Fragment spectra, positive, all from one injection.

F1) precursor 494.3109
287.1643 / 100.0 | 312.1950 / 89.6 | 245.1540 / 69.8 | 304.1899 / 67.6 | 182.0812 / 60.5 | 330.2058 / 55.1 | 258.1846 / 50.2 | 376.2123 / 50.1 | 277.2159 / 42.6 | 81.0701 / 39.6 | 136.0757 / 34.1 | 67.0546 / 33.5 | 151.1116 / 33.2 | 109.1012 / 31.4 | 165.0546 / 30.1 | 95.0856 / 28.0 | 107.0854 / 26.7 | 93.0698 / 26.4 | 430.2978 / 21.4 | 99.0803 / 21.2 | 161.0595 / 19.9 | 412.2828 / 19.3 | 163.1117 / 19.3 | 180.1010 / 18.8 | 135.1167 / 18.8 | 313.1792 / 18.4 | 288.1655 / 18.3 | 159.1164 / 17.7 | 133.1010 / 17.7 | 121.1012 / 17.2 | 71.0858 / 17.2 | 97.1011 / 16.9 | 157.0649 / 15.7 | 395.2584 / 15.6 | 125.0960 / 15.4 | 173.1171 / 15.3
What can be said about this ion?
C27H44NO7+; most likely C27H43NO7 as [M+H]+. No structure assigned. (p = 0.87). RT 3.6 min.
Peaks:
67.0546: C5H7+
71.0858: C5H11+
81.0701: C6H9+
93.0698: C7H9+
95.0856: C7H11+
97.1011: C7H13+
99.0803: C6H11O+
107.0854: C8H11+
109.1012: C8H13+
125.0960: C8H13O+
135.1167: C10H15+
136.0757: C8H10NO+
151.1116: C10H15O+
157.0649: C11H9O+
159.1164: C12H15+
161.0595: C10H9O2+
163.1117: C11H15O+
165.0546: C9H9O3+
173.1171: C9H17O3+
180.1010: C10H14NO2+
182.0812: C9H12NO3+
245.1540: C16H21O2+
258.1846: C17H24NO+
277.2159: C18H29O2+
287.1643: C18H23O3+
304.1899: C18H26NO3+
312.1950: C17H28O5+•
330.2058: C20H28NO3+
376.2123: C21H30NO5+
395.2584: C26H35O3+ loss of CH9NO4
412.2828: C26H38NO3+ loss of CH6O4
430.2978: C26H40NO4+ loss of CH2O2 + H2O

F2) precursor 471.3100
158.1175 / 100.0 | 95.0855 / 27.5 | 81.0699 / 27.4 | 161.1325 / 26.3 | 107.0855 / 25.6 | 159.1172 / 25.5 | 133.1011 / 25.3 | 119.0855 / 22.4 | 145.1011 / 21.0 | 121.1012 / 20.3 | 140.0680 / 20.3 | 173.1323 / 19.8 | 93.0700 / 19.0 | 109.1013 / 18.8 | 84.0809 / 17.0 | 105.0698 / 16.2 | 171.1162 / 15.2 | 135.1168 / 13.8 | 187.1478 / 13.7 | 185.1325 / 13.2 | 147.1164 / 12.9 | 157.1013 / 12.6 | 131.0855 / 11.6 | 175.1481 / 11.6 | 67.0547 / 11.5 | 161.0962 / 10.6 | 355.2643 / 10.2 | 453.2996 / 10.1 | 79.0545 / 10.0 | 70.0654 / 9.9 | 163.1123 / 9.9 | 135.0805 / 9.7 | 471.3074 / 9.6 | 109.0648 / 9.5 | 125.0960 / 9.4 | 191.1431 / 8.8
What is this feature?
Mass differences fit H2O to 453.2996. Fragments with one fitting formula: 173.1323 C13H17+, 163.1123 C11H15O+, 161.1325 C12H17+, 159.1172 C12H15+, 157.1013 C12H13+, 147.1164 C11H15+, 145.1011 C11H13+, 135.1168 C10H15+, 131.0855 C10H11+, 119.0855 C9H11+, 109.1013 C8H13+, 107.0855 C8H11+, 105.0698 C8H9+, 95.0855 C7H11+, 93.0700 C7H9+, 84.0809 C5H10N+, 81.0699 C6H9+, 79.0545 C6H7+, 70.0654 C4H8N+, 67.0547 C5H7+. Formula: undetermined. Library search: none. RT 3.6 min.

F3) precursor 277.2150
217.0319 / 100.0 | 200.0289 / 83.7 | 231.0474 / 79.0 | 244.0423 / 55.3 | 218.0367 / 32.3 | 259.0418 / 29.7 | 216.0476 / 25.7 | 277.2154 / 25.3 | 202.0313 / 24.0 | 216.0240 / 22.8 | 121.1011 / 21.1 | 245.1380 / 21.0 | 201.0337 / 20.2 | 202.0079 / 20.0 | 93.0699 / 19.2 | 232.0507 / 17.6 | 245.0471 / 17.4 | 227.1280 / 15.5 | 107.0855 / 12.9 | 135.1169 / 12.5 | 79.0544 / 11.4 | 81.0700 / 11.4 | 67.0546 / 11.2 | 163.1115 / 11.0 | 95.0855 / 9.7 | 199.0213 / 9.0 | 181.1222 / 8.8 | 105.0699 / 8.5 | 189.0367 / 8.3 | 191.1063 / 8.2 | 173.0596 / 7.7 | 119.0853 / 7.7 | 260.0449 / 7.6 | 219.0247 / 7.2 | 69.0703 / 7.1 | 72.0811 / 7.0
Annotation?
Best ion formula, uncertain: C18H29O2+. Much of the strong signal is not assigned to this ion. RT 3.6 min.

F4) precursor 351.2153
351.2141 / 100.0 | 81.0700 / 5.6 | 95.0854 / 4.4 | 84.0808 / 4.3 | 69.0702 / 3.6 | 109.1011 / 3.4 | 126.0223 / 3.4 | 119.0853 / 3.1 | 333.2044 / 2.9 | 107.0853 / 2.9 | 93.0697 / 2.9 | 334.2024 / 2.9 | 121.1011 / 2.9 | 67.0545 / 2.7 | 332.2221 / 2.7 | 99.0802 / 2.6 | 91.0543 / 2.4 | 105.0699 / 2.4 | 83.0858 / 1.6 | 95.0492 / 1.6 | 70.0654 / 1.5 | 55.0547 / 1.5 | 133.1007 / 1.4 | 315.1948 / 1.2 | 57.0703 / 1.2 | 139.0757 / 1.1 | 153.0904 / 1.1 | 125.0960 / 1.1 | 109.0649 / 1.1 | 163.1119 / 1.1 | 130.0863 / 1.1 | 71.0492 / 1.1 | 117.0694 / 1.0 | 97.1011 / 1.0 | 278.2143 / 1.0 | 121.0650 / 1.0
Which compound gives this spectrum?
Mass differences fit H2O to 333.2044, 2 H2O to 315.1948. Fragments with one fitting formula: 119.0853 C9H11+, 117.0694 C9H9+, 109.1011 C8H13+, 107.0853 C8H11+, 105.0699 C8H9+, 97.1011 C7H13+, 95.0854 C7H11+, 93.0697 C7H9+, 91.0543 C7H7+, 84.0808 C5H10N+, 83.0858 C6H11+, 81.0700 C6H9+, 70.0654 C4H8N+, 69.0702 C5H9+, 67.0545 C5H7+, 57.0703 C4H9+, 55.0547 C4H7+. Formula: undetermined. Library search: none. RT 3.6 min.

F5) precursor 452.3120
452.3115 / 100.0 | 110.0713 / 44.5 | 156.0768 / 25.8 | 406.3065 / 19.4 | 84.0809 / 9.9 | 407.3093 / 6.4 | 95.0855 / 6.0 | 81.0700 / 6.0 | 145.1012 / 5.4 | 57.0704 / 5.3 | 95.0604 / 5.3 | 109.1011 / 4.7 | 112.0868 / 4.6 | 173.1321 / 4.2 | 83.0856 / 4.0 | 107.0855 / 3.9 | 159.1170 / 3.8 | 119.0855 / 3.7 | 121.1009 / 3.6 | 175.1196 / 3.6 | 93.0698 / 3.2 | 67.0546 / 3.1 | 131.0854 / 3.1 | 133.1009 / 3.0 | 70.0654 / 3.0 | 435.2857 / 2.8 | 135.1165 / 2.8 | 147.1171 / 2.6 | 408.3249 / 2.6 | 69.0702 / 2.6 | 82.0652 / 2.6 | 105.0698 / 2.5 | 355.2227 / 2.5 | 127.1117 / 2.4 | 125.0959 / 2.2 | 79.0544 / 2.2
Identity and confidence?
Best ion formula, uncertain: C24H42N3O5+. (p = 0.69). RT 3.6 min.
Peaks:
57.0704: C4H9+
67.0546: C5H7+
69.0702: C5H9+
70.0654: C4H8N+
79.0544: C6H7+
81.0700: C6H9+
82.0652: C5H8N+
83.0856: C6H11+
84.0809: C5H10N+
93.0698: C7H9+
95.0604: C5H7N2+
95.0855: C7H11+
105.0698: C8H9+
107.0855: C8H11+
109.1011: C8H13+
110.0713: C5H8N3+
112.0868: C5H10N3+
119.0855: C9H11+
125.0959: C8H13O+
127.1117: C8H15O+
131.0854: C10H11+
135.1165: C10H15+
145.1012: C11H13+
147.1171: C11H15+
156.0768: C6H10N3O2+
159.1170: C12H15+
173.1321: C13H17+
355.2227: C18H31N2O5+ loss of C6H11N
406.3065: C23H40N3O3+ loss of CH2O2
408.3249: C23H42N3O3+ loss of CO2
435.2857: C24H39N2O5+ loss of NH3
452.3115: C24H42N3O5+ (precursor)

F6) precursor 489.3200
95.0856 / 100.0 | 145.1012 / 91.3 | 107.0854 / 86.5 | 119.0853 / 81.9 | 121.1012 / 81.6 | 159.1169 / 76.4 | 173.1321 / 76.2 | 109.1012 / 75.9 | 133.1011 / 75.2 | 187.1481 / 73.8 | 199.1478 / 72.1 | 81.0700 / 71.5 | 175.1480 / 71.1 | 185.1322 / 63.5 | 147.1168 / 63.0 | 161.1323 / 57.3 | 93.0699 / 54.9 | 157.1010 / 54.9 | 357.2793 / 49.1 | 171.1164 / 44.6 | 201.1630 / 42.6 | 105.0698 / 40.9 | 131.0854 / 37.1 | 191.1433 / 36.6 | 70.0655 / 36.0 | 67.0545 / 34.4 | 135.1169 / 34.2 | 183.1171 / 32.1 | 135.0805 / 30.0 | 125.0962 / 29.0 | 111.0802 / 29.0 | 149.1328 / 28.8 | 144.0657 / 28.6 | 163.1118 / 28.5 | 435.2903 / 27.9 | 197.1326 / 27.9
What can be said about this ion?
Mass differences fit 3 H2O to 435.2903, C5H8O4 to 357.2793. Fragments with one fitting formula: 173.1321 C13H17+, 171.1164 C13H15+, 161.1323 C12H17+, 159.1169 C12H15+, 157.1010 C12H13+, 149.1328 C11H17+, 147.1168 C11H15+, 145.1012 C11H13+, 144.0657 C6H10NO3+, 135.1169 C10H15+, 131.0854 C10H11+, 119.0853 C9H11+, 109.1012 C8H13+, 107.0854 C8H11+, 105.0698 C8H9+, 95.0856 C7H11+, 93.0699 C7H9+, 81.0700 C6H9+, 70.0655 C4H8N+, 67.0545 C5H7+. Formula: undetermined. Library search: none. RT 3.7 min.

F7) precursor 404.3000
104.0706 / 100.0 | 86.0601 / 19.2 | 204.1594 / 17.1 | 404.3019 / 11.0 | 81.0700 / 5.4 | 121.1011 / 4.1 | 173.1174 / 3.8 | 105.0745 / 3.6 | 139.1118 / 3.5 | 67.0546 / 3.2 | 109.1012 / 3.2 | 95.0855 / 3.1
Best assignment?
Best ion formula, uncertain: C21H42NO6+. A better scan would help confirm this. (p = 0.68). RT 3.7 min.
Peaks:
81.0700: C6H9+
86.0601: C4H8NO+
104.0706: C4H10NO2+
204.1594: C10H22NO3+
404.3019: C21H42NO6+ (precursor)

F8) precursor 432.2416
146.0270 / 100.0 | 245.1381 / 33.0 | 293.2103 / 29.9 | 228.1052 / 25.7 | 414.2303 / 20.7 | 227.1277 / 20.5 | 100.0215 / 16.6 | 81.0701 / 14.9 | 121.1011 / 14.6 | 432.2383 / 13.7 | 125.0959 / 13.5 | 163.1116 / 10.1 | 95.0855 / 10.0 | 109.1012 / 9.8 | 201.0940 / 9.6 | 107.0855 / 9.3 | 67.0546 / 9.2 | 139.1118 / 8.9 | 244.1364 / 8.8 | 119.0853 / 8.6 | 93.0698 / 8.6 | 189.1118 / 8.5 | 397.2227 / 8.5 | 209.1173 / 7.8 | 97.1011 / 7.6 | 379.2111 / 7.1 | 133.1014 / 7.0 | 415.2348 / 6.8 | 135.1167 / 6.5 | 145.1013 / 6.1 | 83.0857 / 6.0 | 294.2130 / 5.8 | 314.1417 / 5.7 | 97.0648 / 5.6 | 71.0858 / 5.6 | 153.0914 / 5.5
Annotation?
C21H38NO6S+; most likely C21H37NO6S as [M+H]+. No structure assigned. (p = 0.78). RT 3.7 min.
Peaks:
67.0546: C5H7+
71.0858: C5H11+
81.0701: C6H9+
83.0857: C6H11+
93.0698: C7H9+
95.0855: C7H11+
97.0648: C6H9O+
97.1011: C7H13+
100.0215: C4H6NS+
107.0855: C8H11+
109.1012: C8H13+
119.0853: C9H11+
125.0959: C8H13O+
135.1167: C10H15+
139.1118: C9H15O+
145.1013: C11H13+
146.0270: C5H8NO2S+
153.0914: C9H13O2+
163.1116: C11H15O+
189.1118: C9H17O4+
201.0940: C10H17O2S+
209.1173: C12H17O3+
227.1277: C12H19O4+
228.1052: C11H18NO2S+
244.1364: C12H22NO2S+
245.1381: C12H21O5+
293.2103: C18H29O3+
314.1417: C15H24NO4S+
414.2303: C21H36NO5S+ loss of H2O
432.2383: C21H38NO6S+ (precursor)

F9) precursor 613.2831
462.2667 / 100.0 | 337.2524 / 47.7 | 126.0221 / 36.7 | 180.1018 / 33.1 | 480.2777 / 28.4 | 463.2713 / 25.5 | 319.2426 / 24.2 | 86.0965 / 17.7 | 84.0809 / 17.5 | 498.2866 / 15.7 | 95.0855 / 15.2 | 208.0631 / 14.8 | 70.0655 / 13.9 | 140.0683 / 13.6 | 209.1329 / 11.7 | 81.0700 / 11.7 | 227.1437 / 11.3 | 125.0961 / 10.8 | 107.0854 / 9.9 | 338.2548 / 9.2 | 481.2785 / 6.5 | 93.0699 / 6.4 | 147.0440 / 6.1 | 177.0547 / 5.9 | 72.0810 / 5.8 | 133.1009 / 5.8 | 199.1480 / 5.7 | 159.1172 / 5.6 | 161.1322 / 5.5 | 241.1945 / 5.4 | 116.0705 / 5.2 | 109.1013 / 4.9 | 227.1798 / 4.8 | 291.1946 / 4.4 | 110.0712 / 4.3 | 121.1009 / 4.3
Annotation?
[M+NH4]+ of C26H45NO10S2; a weak lead is 3-Sulfocholyltaurine, CC(CCC(=O)NCCS(=O)(=O)O)C1CCC2C3C(O)CC4CC(OS(=O)(=O)O)CCC4(C)C3CC(O)C12C or something close to it. Class: Steroids and steroid derivatives. A better scan would help confirm this. (p = 0.52). RT 3.8 min.
Ranked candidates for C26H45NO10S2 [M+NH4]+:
25% 3-Sulfocholyltaurine, CC(CCC(=O)NCCS(=O)(=O)O)C1CCC2C3C(O)CC4CC(OS(=O)(=O)O)CCC4(C)C3CC(O)C12C
12% CC(CCC(=O)NCCS(=O)(=O)O)C1CCC2C3C(OS(=O)(=O)O)CC4CC(O)CCC4(C)C3CC(O)C12C
3% CC(CCC(=O)NCCS(=O)(=O)O)C1CCC2C3C(O)CC4CC(O)CCC4(C)C3CC(OS(=O)(=O)O)C12C (in silico)
60% not listed
Peaks:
70.0655: C4H8N+
72.0810: C4H10N+
81.0700: C6H9+
84.0809: C5H10N+
86.0965: C5H12N+
93.0699: C7H9+
95.0855: C7H11+
107.0854: C8H11+
109.1013: C8H13+
116.0705: C5H10NO2+
125.0961: C8H13O+
126.0221: C2H8NO3S+
147.0440: C9H7O2+
159.1172: C12H15+
161.1322: C12H17+
177.0547: C10H9O3+
180.1018: C10H14NO2+
199.1480: C15H19+
208.0631: C7H14NO4S+
227.1437: C16H19O+
227.1798: C17H23+
241.1945: C18H25+
291.1946: C18H27O3+
462.2667: C22H40NO9+
480.2777: C22H42NO10+

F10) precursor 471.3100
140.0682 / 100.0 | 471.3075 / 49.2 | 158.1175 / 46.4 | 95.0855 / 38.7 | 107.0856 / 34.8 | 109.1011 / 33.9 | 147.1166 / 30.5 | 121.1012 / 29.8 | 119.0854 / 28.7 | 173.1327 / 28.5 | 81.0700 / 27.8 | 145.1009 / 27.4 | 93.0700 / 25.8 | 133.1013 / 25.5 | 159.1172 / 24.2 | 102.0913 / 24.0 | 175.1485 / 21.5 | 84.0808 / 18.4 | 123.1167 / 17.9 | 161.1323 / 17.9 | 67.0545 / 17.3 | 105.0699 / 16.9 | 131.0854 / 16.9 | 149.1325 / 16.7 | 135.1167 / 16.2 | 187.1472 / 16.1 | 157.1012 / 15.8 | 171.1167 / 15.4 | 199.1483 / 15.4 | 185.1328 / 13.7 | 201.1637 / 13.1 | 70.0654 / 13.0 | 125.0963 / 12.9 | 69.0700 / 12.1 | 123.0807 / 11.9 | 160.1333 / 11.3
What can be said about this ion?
Fragments with one fitting formula: 173.1327 C13H17+, 171.1167 C13H15+, 161.1323 C12H17+, 159.1172 C12H15+, 157.1012 C12H13+, 149.1325 C11H17+, 147.1166 C11H15+, 145.1009 C11H13+, 135.1167 C10H15+, 131.0854 C10H11+, 123.1167 C9H15+, 119.0854 C9H11+, 109.1011 C8H13+, 107.0856 C8H11+, 105.0699 C8H9+, 95.0855 C7H11+, 93.0700 C7H9+, 84.0808 C5H10N+, 81.0700 C6H9+, 70.0654 C4H8N+, 69.0700 C5H9+, 67.0545 C5H7+. Formula: undetermined. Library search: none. RT 3.8 min.

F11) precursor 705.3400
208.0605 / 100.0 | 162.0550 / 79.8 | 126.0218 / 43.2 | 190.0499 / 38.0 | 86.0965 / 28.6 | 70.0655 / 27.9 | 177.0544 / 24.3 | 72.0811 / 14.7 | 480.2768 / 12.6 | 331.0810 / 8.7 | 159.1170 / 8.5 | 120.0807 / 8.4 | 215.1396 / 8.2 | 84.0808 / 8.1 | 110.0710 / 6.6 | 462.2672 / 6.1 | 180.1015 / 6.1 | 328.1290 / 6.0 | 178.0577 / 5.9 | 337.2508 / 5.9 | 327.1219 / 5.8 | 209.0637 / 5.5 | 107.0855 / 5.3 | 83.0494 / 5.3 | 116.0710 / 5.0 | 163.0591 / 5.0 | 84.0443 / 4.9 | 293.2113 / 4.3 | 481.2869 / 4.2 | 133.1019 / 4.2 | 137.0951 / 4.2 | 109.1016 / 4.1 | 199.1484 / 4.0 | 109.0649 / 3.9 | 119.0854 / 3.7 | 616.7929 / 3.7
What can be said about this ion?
Fragments with one fitting formula: 159.1170 C12H15+, 120.0807 C8H10N+, 116.0710 C5H10NO2+, 107.0855 C8H11+, 86.0965 C5H12N+, 84.0808 C5H10N+, 72.0811 C4H10N+, 70.0655 C4H8N+. Formula: undetermined. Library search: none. RT 3.8 min.

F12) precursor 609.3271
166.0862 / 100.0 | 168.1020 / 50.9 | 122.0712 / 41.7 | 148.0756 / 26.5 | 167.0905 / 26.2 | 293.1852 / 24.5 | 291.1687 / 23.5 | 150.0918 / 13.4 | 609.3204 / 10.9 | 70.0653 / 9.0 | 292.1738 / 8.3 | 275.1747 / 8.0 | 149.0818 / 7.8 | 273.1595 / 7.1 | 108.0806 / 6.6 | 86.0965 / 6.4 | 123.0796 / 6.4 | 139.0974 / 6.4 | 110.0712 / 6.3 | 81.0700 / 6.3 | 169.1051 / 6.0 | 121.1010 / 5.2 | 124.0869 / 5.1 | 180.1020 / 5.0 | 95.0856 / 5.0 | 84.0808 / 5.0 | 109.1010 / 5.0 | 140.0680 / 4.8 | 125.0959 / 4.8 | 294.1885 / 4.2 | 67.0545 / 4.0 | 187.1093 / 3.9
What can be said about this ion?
Ion formula C33H45N4O7+; adduct and structure open. Class: Tetrapyrroles and derivatives. A better scan would help confirm this. (p = 0.94). RT 3.9 min.
Peaks:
70.0653: C4H8N+
81.0700: C6H9+
84.0808: C5H10N+
86.0965: C5H12N+
95.0856: C7H11+
108.0806: C7H10N+
109.1010: C8H13+
110.0712: C5H8N3+
122.0712: C6H8N3+
123.0796: C8H11O+
124.0869: C6H10N3+
125.0959: C8H13O+
139.0974: C6H11N4+
148.0756: C9H10NO+
150.0918: C9H12NO+
166.0862: C9H12NO2+
168.1020: C9H14NO2+
180.1020: C10H14NO2+
273.1595: C16H21N2O2+
275.1747: C16H23N2O2+
291.1687: C16H23N2O3+
293.1852: C16H25N2O3+

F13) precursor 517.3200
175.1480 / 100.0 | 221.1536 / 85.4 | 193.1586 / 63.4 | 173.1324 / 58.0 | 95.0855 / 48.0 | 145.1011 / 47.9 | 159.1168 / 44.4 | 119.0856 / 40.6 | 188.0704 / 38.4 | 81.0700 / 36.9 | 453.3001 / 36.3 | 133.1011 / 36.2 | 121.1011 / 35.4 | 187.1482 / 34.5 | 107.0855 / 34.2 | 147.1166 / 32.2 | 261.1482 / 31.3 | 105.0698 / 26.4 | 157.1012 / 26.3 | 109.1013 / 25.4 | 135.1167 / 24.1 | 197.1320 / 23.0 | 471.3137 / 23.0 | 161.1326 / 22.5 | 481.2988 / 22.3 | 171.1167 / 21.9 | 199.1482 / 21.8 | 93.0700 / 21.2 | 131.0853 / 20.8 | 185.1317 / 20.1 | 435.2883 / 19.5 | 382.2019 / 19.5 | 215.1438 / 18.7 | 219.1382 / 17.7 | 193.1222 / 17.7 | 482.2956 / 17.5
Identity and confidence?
C30H45O7+; most likely C30H44O7 as [M+H]+. No structure assigned. Class: Prenol lipids. (p = 0.85). RT 3.9 min.
Peaks:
81.0700: C6H9+
93.0700: C7H9+
95.0855: C7H11+
105.0698: C8H9+
107.0855: C8H11+
109.1013: C8H13+
119.0856: C9H11+
131.0853: C10H11+
135.1167: C10H15+
145.1011: C11H13+
147.1166: C11H15+
157.1012: C12H13+
159.1168: C12H15+
161.1326: C12H17+
171.1167: C13H15+
173.1324: C13H17+
175.1480: C13H19+
185.1317: C14H17+
187.1482: C14H19+
193.1222: C12H17O2+
193.1586: C13H21O+
197.1320: C15H17+
199.1482: C15H19+
215.1438: C15H19O+
219.1382: C14H19O2+
221.1536: C14H21O2+
261.1482: C16H21O3+
435.2883: C29H39O3+ loss of CH6O4
453.3001: C29H41O4+ loss of CH2O2 + H2O
471.3137: C29H43O5+ loss of CH2O2

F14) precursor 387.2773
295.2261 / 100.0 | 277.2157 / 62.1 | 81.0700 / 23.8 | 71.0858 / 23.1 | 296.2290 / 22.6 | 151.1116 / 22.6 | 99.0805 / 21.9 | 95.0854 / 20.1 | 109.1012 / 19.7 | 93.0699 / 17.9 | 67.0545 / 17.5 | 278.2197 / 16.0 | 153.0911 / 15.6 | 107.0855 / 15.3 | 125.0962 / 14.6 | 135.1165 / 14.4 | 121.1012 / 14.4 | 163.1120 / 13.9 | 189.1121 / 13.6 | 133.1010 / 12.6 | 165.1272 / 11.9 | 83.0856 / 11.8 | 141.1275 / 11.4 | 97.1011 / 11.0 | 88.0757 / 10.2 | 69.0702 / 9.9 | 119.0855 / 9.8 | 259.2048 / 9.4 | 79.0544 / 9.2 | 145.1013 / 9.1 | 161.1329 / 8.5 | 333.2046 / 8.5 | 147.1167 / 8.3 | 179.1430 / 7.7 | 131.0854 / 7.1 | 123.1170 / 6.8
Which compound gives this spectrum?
Fragments with one fitting formula: 161.1329 C12H17+, 147.1167 C11H15+, 145.1013 C11H13+, 135.1165 C10H15+, 131.0854 C10H11+, 123.1170 C9H15+, 119.0855 C9H11+, 109.1012 C8H13+, 107.0855 C8H11+, 97.1011 C7H13+, 95.0854 C7H11+, 93.0699 C7H9+, 88.0757 C4H10NO+, 83.0856 C6H11+, 81.0700 C6H9+, 79.0544 C6H7+, 71.0858 C5H11+, 69.0702 C5H9+, 67.0545 C5H7+. Formula: undetermined. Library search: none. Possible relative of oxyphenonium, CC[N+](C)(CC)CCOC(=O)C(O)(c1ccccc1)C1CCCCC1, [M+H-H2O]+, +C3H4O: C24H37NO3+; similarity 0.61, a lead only. RT 4.0 min.

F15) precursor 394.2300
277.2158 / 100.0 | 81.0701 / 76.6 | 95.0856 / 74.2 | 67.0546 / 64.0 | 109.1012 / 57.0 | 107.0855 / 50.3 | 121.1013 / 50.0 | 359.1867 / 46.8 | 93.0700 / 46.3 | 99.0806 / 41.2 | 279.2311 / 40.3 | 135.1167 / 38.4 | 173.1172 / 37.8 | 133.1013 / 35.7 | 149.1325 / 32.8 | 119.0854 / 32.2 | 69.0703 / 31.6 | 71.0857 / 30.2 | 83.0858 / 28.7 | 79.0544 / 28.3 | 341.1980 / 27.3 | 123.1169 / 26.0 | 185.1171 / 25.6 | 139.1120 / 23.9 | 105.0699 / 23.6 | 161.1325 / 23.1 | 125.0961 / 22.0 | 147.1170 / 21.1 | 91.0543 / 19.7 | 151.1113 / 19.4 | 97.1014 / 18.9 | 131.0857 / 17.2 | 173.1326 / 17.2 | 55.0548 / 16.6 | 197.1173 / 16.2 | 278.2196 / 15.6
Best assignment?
Fragments with one fitting formula: 173.1326 C13H17+, 161.1325 C12H17+, 149.1325 C11H17+, 147.1170 C11H15+, 135.1167 C10H15+, 131.0857 C10H11+, 123.1169 C9H15+, 119.0854 C9H11+, 109.1012 C8H13+, 107.0855 C8H11+, 105.0699 C8H9+, 97.1014 C7H13+, 95.0856 C7H11+, 93.0700 C7H9+, 91.0543 C7H7+, 83.0858 C6H11+, 81.0701 C6H9+, 79.0544 C6H7+, 71.0857 C5H11+, 69.0703 C5H9+, 67.0546 C5H7+, 55.0548 C4H7+. Formula: undetermined. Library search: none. RT 4.0 min.

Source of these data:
Sample origin: Mus musculus
Instrument: Q Exactive
Preparation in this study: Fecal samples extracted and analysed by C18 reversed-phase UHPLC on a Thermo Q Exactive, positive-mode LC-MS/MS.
Latitude and longitude as deposited: 42.06 N, 87.67 W
Strain: C57BL/6N
Material: feces
Treatment: control (no sleep disruption)
Method: C18 RP UHPLC, Q Exactive, positive mode
Time: before sleep disruption
Medium: regular chow diet
Project: ONR MouseStudy
